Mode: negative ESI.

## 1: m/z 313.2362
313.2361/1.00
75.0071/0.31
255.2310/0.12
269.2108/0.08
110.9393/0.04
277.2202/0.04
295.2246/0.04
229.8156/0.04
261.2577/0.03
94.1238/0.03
Ion C18H33O4-, likely [M-H]- of C18H34O4; structure open. tR 107 s. Energy setting: 25.

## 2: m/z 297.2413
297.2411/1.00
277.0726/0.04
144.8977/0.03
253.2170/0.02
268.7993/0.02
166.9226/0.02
Ion formula probably C18H33O3-. A better scan would help confirm this. tR 107 s. Energy setting: 25.

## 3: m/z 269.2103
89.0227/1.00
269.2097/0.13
Ion formula C16H29O3-; adduct and structure open. A better scan would help confirm this. Much of the strong signal is not assigned to this ion. The spectrum may be mixed. tR 107 s. Energy setting: 25.

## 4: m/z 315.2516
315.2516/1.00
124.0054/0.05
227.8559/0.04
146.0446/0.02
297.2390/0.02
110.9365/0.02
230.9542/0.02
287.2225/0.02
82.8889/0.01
Ion formula C18H35O4-; adduct and structure open. A better scan would help confirm this. tR 108 s. Energy setting: 25.

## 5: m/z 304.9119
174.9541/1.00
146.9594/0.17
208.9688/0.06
Likely inorganic or metal-containing ion. A better scan would help confirm this. (p = 0.78). tR 108 s. Energy setting: 25.

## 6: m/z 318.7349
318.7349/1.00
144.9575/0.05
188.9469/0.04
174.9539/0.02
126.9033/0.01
Likely inorganic or metal-containing ion. (p = 0.80). tR 109 s. Energy setting: 25.

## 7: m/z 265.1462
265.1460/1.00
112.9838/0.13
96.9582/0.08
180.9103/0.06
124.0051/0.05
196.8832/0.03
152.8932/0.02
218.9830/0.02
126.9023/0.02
Likely inorganic or metal-containing ion. (p = 0.80). tR 110 s. Energy setting: 25.

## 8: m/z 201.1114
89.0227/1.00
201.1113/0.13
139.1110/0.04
Ion formula probably C10H17O4-. Much of the strong signal is not assigned to this ion. The spectrum may be mixed. tR 110 s. Energy setting: 25.

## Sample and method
Species: Mus musculus
Acquired on: Thermo Q Exactive Plus Orbitrap
Method: negative mode, reversed phase C18
Time: 16 weeks
Treatment: high-fat diet
Material: liver
Genotype: LBP overexpression knock-in (LBP KI/KI)
Sample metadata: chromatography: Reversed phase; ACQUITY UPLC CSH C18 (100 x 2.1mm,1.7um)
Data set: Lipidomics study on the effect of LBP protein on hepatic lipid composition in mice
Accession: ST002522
